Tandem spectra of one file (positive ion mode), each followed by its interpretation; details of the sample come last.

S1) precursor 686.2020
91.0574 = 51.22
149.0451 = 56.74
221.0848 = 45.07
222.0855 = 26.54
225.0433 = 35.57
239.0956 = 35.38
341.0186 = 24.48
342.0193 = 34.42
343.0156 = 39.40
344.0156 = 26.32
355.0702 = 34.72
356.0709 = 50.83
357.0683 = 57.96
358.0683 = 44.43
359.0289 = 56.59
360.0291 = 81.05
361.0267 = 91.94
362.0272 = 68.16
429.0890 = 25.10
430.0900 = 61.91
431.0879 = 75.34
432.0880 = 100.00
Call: Not annotated. RT = 709 s

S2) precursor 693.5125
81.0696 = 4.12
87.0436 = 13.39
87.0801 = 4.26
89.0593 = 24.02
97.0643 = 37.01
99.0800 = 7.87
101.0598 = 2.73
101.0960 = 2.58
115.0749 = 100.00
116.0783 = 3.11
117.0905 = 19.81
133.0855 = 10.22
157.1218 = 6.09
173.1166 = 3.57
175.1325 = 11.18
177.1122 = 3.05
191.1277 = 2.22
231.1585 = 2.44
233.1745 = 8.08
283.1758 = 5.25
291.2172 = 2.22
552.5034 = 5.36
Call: By mass alone: 89.0593 C4H9O2+, 87.0436 C4H7O2+. Commonly read as 89.0593 (polyethylene glycol unit), though other structures fit. RT = 714 s

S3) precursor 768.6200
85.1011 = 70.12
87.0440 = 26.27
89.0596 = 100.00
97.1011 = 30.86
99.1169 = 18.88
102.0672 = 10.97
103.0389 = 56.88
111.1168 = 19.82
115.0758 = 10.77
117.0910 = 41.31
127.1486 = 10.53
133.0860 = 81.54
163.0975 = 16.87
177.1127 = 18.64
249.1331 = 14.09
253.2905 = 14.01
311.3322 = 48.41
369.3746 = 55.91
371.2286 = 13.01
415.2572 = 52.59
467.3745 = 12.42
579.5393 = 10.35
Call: By mass alone: 117.0910 C6H13O2+, 103.0389 C4H7O3+, 97.1011 C7H13+, 89.0596 C4H9O2+, 85.1011 C6H13+. Commonly read as 89.0596 (polyethylene glycol unit), though other structures fit. RT = 717 s

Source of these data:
Sample origin: Escherichia coli
Acquired on: Orbitrap ID-X
Sample metadata: method: Orbitrap ID-X LC-MS/MS; extract: XAD resin
Title: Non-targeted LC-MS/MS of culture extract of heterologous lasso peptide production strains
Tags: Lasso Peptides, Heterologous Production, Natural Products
